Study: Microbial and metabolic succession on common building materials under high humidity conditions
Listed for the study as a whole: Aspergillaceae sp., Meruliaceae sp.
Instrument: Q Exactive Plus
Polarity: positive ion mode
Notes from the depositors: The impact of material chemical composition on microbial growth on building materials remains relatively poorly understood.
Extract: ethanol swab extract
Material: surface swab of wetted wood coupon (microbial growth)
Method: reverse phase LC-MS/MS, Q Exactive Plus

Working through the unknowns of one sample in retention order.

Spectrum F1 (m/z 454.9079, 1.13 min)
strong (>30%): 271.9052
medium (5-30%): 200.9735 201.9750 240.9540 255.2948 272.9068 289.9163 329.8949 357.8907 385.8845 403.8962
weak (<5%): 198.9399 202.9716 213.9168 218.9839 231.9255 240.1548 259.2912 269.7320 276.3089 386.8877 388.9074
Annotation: Likely inorganic or metal-containing ion.

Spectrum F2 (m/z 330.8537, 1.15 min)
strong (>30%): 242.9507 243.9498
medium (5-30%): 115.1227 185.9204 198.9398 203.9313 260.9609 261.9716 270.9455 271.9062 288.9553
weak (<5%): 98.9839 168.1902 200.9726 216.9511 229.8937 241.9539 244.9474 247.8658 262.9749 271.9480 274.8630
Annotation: Likely inorganic or metal-containing ion.

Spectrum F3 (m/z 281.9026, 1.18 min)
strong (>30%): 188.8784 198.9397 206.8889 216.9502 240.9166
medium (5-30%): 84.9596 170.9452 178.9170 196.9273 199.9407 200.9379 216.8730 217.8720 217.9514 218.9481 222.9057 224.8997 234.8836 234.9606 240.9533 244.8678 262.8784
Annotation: Likely inorganic or metal-containing ion.

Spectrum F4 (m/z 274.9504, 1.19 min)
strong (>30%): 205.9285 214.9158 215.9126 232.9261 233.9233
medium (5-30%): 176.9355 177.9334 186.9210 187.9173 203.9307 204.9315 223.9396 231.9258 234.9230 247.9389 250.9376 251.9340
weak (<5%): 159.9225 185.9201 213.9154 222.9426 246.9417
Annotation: Likely inorganic or metal-containing ion.

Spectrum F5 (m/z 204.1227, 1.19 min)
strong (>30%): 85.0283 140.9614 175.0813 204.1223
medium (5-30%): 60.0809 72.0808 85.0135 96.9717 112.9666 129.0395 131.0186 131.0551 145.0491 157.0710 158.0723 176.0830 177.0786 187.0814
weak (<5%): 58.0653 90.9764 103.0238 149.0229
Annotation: Ion formula C9H18NO4+; adduct and structure open.

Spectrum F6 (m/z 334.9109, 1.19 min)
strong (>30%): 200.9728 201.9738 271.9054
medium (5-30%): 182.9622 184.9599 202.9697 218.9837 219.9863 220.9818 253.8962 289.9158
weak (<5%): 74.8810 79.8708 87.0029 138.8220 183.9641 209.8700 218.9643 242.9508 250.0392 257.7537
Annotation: Likely inorganic or metal-containing ion.

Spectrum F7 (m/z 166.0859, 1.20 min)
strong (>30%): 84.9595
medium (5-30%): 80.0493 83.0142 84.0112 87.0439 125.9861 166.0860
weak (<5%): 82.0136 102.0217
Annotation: Likely formula C9H11NO2 ([M+H]+, ion C9H12NO2+). Some main peaks are unassigned, so the spectrum may be mixed.

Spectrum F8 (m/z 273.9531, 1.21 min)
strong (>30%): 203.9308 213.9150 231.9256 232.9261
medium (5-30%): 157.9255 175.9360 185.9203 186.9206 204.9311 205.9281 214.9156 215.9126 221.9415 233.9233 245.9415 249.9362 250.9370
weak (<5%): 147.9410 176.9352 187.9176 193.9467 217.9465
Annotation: Likely inorganic or metal-containing ion.
